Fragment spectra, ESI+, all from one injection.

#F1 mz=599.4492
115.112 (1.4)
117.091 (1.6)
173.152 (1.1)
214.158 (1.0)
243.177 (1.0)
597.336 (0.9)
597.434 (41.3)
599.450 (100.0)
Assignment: Tentative composition C32H64NaO8+. Another ion of the same compound would help confirm this. Eluted at 519 s.

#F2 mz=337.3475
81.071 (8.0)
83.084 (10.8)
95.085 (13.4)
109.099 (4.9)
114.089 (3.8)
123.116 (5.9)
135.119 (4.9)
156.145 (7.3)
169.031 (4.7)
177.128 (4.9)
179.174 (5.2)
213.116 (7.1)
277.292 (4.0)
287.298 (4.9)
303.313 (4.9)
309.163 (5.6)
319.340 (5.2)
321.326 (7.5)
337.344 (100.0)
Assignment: Tentative composition C23H45O+. This scan alone may not settle the call. Eluted at 519 s.

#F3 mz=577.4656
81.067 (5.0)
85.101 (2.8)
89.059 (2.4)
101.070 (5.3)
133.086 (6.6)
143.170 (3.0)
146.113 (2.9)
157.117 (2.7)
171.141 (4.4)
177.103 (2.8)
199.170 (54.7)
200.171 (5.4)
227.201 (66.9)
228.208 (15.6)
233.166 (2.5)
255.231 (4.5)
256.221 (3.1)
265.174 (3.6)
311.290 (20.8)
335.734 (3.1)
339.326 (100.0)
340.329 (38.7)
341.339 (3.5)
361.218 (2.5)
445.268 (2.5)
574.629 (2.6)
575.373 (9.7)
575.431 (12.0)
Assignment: Main product ions: 339.326 C22H43O2+, 255.231 C16H31O2+, 227.201 C14H27O2+, 199.170 C12H23O2+. Ion C32H65O8+, likely [M+H]+ of C32H64O8; structure open. Eluted at 520 s.
Ranked candidates for C32H64O8 [M+H]+: CCCCCCCCCCCC(=O)OCCOCCOCCOCCOCCOCCOCCCCCCCC: 0.30 | CCCCCCCCCCOCCOCCOCCOCCOCCOCCOC(=O)CCCCCCCCC: 0.20 | not listed: 0.50

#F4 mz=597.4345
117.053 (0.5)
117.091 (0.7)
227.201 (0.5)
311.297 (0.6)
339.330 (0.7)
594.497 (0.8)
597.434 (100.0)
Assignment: Tentative composition C32H62NaO8+. Another ion of the same compound would help confirm this. Eluted at 520 s.

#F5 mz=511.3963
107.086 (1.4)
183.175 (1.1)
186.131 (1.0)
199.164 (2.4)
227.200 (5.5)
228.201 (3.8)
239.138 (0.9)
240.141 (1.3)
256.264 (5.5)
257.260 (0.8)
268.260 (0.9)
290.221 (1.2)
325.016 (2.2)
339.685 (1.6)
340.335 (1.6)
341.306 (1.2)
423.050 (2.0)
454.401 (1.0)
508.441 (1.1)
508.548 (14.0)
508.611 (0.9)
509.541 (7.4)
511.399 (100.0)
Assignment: Tentative composition C28H56NaO6+. This scan alone may not settle the call. Eluted at 520 s.

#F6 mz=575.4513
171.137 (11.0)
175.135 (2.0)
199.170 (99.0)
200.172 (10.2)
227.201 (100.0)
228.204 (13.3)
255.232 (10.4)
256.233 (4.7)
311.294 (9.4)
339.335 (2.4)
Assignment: Likely CCCCCCCCCCCC(=O)OCCOCCOCCOCCOCCOC(=O)CCCCCCCCC or a close isomer (C32H62O8, [M+H]+). Likely class: Glycerolipids. Eluted at 521 s.
Ranked candidates for C32H62O8 [M+H]+: CCCCCCCCCCCC(=O)OCCOCCOCCOCCOCCOC(=O)CCCCCCCCC: 0.71 | not listed: 0.29

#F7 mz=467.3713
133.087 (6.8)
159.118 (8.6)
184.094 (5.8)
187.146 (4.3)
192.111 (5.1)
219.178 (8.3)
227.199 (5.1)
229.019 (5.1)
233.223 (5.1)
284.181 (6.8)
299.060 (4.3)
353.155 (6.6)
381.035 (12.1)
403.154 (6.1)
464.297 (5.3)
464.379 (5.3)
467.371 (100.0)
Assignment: Tentative composition C26H52NaO5+. Another ion of the same compound would help confirm this. Eluted at 522 s.

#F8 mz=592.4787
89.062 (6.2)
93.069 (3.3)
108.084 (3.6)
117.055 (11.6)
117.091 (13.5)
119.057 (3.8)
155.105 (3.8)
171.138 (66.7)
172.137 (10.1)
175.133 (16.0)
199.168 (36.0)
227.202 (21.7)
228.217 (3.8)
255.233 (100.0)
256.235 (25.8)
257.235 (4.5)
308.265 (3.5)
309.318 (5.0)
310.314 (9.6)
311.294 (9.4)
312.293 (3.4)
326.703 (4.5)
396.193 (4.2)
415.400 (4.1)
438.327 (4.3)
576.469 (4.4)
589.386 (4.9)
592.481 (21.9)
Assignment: Tentative composition C32H66NO8+. Another ion of the same compound would help confirm this. Eluted at 523 s.

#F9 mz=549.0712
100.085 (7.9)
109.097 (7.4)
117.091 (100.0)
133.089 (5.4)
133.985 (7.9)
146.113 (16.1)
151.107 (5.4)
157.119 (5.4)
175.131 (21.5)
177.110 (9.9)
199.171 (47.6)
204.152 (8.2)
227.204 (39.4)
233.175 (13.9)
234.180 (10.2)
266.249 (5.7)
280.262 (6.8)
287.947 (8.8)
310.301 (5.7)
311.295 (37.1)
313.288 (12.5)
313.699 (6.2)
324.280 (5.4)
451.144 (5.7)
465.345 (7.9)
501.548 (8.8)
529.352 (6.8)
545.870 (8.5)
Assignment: By mass alone: 151.107 C5H15N2O3+, 117.091 C6H13O2+. Formula: undetermined. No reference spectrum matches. Eluted at 524 s.

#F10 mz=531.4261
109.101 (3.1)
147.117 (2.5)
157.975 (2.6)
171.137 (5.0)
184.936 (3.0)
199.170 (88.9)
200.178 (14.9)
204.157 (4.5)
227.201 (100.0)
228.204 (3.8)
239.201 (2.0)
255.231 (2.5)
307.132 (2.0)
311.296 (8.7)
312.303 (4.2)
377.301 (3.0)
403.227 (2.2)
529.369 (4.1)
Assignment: Tentative composition C30H59O7+. Eluted at 525 s.
Ranked candidates for C30H58O7 [M+H]+: CCCCCCCCCCCC(=O)OCCOCCOCCOCCOC(=O)CCCCCCCCC: 0.48 | not listed: 0.52

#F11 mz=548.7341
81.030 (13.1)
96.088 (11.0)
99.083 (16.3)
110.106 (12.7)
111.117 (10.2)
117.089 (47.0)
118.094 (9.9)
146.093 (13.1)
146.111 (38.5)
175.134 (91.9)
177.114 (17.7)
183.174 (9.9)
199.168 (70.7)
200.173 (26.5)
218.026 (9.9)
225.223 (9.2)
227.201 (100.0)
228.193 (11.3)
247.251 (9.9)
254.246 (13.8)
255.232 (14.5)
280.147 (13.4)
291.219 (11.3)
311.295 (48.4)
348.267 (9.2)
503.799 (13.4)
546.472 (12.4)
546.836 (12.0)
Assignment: By mass alone: 111.117 C8H15+. Formula: undetermined. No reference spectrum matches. Eluted at 525 s.

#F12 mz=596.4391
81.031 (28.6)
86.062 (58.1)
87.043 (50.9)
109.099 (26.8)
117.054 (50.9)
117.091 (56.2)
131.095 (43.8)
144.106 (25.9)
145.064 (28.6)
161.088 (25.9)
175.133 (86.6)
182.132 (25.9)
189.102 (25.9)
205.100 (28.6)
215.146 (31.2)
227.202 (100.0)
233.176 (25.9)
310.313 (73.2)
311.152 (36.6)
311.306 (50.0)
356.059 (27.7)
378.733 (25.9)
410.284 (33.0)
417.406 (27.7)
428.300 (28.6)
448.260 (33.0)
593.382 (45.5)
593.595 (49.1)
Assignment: By mass alone: 117.091 C6H13O2+, 117.054 C5H9O3+, 87.043 C4H7O2+. Formula: undetermined. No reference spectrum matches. Eluted at 525 s.

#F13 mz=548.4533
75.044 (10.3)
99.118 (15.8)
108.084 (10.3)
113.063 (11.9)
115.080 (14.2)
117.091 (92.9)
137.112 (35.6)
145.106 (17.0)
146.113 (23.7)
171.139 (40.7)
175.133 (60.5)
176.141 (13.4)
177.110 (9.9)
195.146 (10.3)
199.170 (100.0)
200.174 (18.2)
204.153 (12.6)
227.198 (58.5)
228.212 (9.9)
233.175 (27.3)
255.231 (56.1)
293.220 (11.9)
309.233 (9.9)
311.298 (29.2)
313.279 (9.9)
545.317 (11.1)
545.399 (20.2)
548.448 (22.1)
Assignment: Tentative composition C30H62NO7+. This scan alone may not settle the call. Eluted at 526 s.

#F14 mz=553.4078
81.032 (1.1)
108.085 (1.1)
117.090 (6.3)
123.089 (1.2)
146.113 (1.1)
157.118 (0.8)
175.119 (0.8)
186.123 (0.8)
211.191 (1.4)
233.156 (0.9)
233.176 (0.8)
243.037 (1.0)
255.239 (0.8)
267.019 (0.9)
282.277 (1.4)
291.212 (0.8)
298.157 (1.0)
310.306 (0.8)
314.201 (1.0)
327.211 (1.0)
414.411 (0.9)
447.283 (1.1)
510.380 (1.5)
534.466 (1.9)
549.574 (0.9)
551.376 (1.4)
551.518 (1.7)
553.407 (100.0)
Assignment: Composition C30H58NaO7+; not identified further. Another ion of the same compound would help confirm this. Eluted at 526 s.

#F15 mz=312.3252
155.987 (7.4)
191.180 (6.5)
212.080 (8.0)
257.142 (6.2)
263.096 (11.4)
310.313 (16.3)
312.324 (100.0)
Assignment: Tentative composition C20H42NO+. This scan alone may not settle the call. Eluted at 531 s.

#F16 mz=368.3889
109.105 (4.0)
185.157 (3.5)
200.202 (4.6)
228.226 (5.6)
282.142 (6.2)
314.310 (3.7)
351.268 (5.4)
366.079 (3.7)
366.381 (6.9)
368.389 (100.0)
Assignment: Tentative composition C24H50NO+. Eluted at 533 s.

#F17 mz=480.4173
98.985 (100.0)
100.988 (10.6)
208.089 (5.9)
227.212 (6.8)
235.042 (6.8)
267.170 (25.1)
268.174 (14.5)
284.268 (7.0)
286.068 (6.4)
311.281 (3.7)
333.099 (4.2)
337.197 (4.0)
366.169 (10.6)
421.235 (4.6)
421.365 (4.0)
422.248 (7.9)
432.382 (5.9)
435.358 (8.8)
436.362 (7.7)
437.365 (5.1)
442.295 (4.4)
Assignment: Ion C26H59NO4P+, likely [M+NH4]+ of C26H55O4P; structure open. Likely class: Organic phosphoric acids and derivatives. Eluted at 533 s.
Ranked candidates for C26H55O4P [M+NH4]+: didodecyl ethyl phosphate, CCCCCCCCCCCCOP(=O)(OCC)OCCCCCCCCCCCC: 0.30 | not listed: 0.70

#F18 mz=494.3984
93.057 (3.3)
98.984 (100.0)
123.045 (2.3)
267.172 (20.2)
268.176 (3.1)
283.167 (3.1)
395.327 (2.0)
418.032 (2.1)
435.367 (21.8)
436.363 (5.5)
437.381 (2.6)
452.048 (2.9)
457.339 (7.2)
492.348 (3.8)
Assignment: Tentative composition C26H57NO5P+. This scan alone may not settle the call. Eluted at 535 s.

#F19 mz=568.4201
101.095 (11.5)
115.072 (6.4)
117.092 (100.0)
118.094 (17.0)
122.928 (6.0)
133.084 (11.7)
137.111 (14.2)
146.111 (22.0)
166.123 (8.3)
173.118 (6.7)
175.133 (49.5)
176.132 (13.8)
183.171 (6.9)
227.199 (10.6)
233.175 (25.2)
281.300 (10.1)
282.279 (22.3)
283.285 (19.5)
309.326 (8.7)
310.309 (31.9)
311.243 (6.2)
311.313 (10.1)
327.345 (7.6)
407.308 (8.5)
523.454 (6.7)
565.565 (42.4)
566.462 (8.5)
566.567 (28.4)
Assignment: Tentative composition C32H58NO7+. This scan alone may not settle the call. Eluted at 535 s.

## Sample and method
Sample origin: Homo sapiens
Instrument: maXis
Study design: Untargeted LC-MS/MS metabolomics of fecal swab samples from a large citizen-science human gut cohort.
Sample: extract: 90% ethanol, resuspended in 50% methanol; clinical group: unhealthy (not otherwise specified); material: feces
Study: AmericanGut3K dataset
MassIVE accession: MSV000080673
